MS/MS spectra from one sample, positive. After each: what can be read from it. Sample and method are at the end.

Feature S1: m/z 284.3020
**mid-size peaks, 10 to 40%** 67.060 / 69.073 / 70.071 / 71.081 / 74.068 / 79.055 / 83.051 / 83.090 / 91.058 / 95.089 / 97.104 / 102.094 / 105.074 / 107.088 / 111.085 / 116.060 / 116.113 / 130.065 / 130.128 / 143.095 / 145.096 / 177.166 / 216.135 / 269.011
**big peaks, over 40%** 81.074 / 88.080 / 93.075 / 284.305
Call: Small ions: 79.055 C6H7+. It comes off at 11.1 min.

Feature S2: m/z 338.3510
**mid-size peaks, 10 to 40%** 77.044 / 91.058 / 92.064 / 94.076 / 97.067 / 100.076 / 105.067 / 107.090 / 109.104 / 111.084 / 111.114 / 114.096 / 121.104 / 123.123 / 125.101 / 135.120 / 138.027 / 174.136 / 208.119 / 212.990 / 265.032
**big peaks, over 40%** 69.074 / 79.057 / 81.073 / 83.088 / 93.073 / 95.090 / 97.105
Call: Small ions: 105.067 C3H9N2O2+, 100.076 C5H10NO+. It comes off at 11.2 min.

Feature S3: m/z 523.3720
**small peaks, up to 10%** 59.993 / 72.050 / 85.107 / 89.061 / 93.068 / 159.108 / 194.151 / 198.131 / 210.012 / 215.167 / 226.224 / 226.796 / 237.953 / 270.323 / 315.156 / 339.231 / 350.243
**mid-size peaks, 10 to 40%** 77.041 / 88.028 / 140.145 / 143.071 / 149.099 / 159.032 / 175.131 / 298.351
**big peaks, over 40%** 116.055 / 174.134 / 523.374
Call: Small ions: 143.071 C7H11O3+, 89.061 C4H9O2+. It comes off at 11.2 min.

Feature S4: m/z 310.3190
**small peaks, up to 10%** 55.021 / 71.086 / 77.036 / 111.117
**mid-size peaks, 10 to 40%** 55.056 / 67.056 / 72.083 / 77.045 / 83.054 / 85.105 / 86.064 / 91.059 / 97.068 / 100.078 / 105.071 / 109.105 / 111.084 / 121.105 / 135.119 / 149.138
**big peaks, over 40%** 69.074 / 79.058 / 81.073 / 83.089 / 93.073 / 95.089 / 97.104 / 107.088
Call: Small ions: 105.071 C8H9+, 71.086 C5H11+. It comes off at 11.3 min.

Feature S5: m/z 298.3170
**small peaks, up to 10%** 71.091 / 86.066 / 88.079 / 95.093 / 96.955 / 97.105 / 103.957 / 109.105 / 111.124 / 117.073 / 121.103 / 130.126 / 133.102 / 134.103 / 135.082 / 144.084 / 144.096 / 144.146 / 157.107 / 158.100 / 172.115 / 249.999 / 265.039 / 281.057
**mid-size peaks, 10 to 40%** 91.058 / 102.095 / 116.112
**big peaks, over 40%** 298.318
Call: Not annotated. It comes off at 11.7 min.

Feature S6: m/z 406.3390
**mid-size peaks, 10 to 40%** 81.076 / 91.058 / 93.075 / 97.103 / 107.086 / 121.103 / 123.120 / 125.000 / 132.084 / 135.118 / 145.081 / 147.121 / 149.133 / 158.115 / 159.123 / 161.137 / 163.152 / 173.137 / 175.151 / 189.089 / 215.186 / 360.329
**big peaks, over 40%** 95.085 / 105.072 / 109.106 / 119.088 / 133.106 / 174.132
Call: Small ions: 149.133 C11H17+, 135.118 C10H15+, 107.086 C8H11+, 95.085 C7H11+. It comes off at 11.9 min.

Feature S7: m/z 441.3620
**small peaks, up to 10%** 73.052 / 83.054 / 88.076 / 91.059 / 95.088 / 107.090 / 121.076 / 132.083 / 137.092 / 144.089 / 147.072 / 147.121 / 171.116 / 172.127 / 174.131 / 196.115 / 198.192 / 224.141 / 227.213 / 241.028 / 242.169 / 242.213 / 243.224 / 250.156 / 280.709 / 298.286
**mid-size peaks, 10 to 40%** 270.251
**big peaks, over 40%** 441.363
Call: Small ions: 121.076 C7H9N2+, 88.076 C4H10NO+. It comes off at 12.1 min.

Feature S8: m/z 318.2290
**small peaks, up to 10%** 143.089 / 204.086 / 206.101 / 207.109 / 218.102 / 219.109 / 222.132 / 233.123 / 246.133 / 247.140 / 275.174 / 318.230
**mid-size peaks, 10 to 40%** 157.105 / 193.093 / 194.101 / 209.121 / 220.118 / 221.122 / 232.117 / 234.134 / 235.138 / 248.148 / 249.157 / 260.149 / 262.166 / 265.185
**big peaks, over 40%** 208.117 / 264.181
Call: Mass differences fit C4H8 to 262.166. Ranked ion formulas (unconfirmed): C20H32NS+ (score 0.28, explains 76%). It comes off at 12.3 min.

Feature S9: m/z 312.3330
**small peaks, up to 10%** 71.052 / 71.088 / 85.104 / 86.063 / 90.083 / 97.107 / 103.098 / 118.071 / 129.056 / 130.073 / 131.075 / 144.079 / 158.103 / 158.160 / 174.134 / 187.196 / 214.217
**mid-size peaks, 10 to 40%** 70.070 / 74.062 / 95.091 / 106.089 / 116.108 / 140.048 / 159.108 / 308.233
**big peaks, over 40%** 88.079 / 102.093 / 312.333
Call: Not annotated. It comes off at 12.9 min.

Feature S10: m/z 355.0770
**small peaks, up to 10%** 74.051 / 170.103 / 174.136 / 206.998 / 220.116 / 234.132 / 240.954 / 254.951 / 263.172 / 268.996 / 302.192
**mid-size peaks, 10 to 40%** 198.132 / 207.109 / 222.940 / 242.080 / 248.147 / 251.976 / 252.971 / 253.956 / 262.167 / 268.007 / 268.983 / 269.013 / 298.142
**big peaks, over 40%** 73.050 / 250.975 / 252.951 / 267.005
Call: Likely inorganic or metal-containing ion. (p = 0.80). It comes off at 13.1 min.

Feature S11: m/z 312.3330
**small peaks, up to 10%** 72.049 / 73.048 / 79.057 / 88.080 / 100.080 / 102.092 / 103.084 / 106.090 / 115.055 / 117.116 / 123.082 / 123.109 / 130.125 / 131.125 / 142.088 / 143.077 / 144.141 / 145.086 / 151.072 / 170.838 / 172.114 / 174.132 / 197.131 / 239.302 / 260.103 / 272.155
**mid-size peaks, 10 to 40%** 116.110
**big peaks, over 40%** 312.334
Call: Small ions: 102.092 C5H12NO+. It comes off at 13.4 min.

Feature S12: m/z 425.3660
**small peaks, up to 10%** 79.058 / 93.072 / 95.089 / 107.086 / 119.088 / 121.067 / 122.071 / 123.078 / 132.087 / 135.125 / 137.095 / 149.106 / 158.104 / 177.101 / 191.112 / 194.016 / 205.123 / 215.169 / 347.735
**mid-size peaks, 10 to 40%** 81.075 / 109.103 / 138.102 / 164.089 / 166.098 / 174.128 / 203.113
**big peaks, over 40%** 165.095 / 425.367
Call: Small ions: 109.103 C8H13+, 107.086 C8H11+. It comes off at 13.8 min.

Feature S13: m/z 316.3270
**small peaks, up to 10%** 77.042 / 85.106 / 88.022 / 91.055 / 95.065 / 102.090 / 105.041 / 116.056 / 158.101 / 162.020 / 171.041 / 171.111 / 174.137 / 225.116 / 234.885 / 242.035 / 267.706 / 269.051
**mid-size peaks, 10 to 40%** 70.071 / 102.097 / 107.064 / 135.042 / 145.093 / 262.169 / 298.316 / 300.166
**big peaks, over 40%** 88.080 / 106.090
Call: Mass differences fit H2O to 298.316. Small ions: 91.055 C7H7+. It comes off at 14.2 min.

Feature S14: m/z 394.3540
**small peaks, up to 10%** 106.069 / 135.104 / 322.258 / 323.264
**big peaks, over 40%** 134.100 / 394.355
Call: Ranked ion formulas (unconfirmed): C25H48NS+ (score 0.20, explains 64%). It comes off at 14.3 min.

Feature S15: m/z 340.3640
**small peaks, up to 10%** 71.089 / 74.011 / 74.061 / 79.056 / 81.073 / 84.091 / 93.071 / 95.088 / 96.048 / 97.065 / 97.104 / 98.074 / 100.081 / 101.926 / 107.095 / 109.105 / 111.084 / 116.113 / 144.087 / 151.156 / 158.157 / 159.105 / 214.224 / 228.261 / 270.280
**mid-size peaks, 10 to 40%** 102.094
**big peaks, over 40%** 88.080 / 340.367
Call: Small ions: 93.071 C7H9+, 74.061 C3H8NO+. It comes off at 14.6 min.

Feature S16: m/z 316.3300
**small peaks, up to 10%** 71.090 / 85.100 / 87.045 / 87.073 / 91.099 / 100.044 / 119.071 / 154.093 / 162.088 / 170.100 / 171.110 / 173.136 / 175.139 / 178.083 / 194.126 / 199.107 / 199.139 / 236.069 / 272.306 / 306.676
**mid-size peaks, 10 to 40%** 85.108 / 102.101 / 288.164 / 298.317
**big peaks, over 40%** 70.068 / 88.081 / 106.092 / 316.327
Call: Small ions: 87.045 C4H7O2+. It comes off at 15.3 min.

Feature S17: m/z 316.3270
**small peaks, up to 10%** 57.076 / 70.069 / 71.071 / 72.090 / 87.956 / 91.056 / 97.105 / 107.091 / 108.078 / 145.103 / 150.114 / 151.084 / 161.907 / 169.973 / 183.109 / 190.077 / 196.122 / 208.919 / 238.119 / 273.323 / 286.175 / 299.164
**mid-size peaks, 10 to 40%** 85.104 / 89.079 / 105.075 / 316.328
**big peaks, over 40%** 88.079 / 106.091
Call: Unknown. It comes off at 15.6 min.

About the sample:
Organism or sample type: Gaeumannomyces graminis
Acquired on: Xevo G2 Q-Tof
Preparation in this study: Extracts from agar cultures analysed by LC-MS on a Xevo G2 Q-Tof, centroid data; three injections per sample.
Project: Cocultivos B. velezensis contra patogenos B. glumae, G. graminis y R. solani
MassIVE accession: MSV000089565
